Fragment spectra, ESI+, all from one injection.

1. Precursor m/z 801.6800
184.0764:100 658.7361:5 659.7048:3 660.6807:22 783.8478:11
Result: C46H94N2O6P+; most likely C46H93N2O6P as [M+H]+. No structure assigned. Retention 61.0 min.

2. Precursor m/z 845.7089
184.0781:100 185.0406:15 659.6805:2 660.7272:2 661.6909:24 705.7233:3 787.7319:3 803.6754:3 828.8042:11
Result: Best ion formula, uncertain: C48H98N2O7P+. Some main peaks are unassigned, so the spectrum may be mixed. Retention 61.2 min.

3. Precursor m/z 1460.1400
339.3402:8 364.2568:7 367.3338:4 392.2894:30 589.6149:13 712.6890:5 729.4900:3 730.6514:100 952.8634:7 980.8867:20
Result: Best ion formula, uncertain: C82H161N2O14P2+. Another ion of the same compound would help confirm this. Some main peaks are unassigned, so the spectrum may be mixed. Retention 61.2 min.

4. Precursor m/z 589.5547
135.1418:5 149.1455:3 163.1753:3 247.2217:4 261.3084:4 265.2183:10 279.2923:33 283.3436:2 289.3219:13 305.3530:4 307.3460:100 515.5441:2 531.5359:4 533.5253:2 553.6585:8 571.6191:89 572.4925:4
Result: Composition C39H73O3+; not identified further. A better scan would help confirm this. Some main peaks are unassigned, so the spectrum may be mixed. Retention 61.2 min.

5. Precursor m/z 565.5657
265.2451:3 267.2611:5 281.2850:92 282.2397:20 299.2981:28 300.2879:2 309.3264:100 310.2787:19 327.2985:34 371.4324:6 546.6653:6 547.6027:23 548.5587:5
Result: Composition C36H73N2O2+; not identified further. A better scan would help confirm this. Retention 61.2 min.

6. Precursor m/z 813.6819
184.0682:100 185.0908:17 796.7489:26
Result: Composition C47H94N2O6P+; not identified further. Retention 61.3 min.

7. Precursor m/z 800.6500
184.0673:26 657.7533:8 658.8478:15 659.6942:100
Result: Likely the lipid PC O-38:2 (C46H90NO7P, [M+H]+). Retention 61.4 min.

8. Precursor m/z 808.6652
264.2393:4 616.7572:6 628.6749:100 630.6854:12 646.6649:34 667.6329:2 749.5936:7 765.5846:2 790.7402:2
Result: C48H90NO8+; most likely C48H89NO8 as [M+H]+. No structure assigned. A better scan would help confirm this. Retention 61.6 min.

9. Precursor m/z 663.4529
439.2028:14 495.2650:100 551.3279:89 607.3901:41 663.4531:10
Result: Neutral losses: C4H8 to 607.3901. [M+H]+ of C42H63O4P, probably Tris(2,4-di-tert-butylphenyl)phosphate, CC(C)(C)c1ccc(OP(=O)(Oc2ccc(C(C)(C)C)cc2C(C)(C)C)Oc2ccc(C(C)(C)C)cc2C(C)(C)C)c(C(C)(C)C)c1. Likely class: Organic phosphoric acids and derivatives. Retention 61.7 min.
Structure candidates for C42H63O4P [M+H]+, most likely first: Tris(2,4-di-tert-butylphenyl)phosphate, CC(C)(C)c1ccc(OP(=O)(Oc2ccc(C(C)(C)C)cc2C(C)(C)C)Oc2ccc(C(C)(C)C)cc2C(C)(C)C)c(C(C)(C)C)c1 80%; tris(3,5-ditert-butylphenyl) phosphate, CC(C)(C)c1cc(OP(=O)(Oc2cc(C(C)(C)C)cc(C(C)(C)C)c2)Oc2cc(C(C)(C)C)cc(C(C)(C)C)c2)cc(C(C)(C)C)c1 4%; something else 16%

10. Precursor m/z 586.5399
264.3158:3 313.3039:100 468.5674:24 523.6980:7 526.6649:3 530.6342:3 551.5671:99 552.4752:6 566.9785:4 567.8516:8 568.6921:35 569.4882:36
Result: Best ion formula, uncertain: C35H72NO5+. A better scan would help confirm this. Some main peaks are unassigned, so the spectrum may be mixed. Retention 61.8 min.

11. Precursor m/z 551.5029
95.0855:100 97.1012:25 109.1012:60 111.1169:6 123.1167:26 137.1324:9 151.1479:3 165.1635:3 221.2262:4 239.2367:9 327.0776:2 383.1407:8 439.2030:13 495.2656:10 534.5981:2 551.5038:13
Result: Composition C35H67O4+; not identified further. Retention 61.8 min.

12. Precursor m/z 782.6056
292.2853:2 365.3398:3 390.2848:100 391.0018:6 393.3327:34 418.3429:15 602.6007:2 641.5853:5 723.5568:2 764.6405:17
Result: Best ion formula, uncertain: C45H85NO7P+. Retention 61.8 min.

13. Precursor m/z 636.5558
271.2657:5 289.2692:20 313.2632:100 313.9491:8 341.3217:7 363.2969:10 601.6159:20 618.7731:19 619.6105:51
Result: Best ion formula, uncertain: C39H74NO5+. A better scan would help confirm this. Retention 61.8 min.

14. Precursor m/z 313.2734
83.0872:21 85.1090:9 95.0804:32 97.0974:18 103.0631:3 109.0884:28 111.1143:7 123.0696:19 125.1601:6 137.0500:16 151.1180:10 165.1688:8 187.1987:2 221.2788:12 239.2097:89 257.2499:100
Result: Composition C19H37O3+; not identified further. A better scan would help confirm this. Some main peaks are unassigned, so the spectrum may be mixed. Retention 61.8 min.

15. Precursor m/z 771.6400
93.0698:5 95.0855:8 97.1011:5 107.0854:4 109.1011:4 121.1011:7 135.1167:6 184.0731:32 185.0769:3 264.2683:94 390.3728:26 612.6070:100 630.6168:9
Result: Fragments with one fitting formula: 135.1167 C10H15+, 121.1011 C9H13+, 97.1011 C7H13+, 95.0855 C7H11+, 93.0698 C7H9+. Retention 61.8 min.

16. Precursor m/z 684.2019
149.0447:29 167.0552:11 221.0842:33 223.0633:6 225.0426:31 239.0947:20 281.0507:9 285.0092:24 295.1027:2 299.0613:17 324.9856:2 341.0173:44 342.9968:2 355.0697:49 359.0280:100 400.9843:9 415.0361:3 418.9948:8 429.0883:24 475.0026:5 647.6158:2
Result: Reads as siloxane background ion. Retention 61.9 min.

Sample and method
Source: Homo sapiens
Acquired on: LTQ Orbitrap Velos
Run details: extract: MPLEx chloroform/methanol, organic phase; material: primary human airway epithelial cells; treatment: icMERS-CoV infection; method: lipidomics, positive mode, LTQ Orbitrap Velos, HSS T3 column; time: 0 h
Dataset: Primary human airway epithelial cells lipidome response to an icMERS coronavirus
